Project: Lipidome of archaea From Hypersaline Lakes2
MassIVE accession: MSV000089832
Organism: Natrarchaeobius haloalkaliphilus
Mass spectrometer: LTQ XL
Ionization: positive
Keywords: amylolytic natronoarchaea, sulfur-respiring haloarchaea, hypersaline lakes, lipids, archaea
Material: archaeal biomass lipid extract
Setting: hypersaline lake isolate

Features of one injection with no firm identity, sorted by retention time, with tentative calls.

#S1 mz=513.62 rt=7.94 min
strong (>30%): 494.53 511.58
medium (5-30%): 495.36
Likely inorganic or metal-containing ion. Confidence 0.65.

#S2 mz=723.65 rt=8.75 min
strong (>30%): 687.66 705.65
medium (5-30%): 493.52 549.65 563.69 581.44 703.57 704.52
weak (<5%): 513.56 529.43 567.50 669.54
Best ion formula, uncertain: C45H87O6+.

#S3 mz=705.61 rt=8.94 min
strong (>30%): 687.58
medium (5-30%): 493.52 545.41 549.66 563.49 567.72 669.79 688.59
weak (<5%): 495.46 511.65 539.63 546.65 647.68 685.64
Best ion formula, uncertain: C48H81O3+. This ion alone may not settle the call.

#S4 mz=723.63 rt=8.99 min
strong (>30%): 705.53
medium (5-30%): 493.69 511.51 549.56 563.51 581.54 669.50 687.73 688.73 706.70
Best ion formula, uncertain: C48H83O4+. This scan alone may not settle the call.

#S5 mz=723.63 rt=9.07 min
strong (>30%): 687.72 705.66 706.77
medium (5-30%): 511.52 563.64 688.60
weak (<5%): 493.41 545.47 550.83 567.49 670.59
Best ion formula, uncertain: C48H83O4+. This scan alone may not settle the call.

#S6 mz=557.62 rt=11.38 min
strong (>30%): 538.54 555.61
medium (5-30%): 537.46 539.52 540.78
Likely inorganic or metal-containing ion. Confidence 0.65.

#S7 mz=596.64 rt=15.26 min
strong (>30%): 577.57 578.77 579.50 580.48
Likely inorganic or metal-containing ion. Confidence 0.65.

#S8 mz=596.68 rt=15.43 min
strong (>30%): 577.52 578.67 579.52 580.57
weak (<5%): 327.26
Likely inorganic or metal-containing ion. Confidence 0.65.
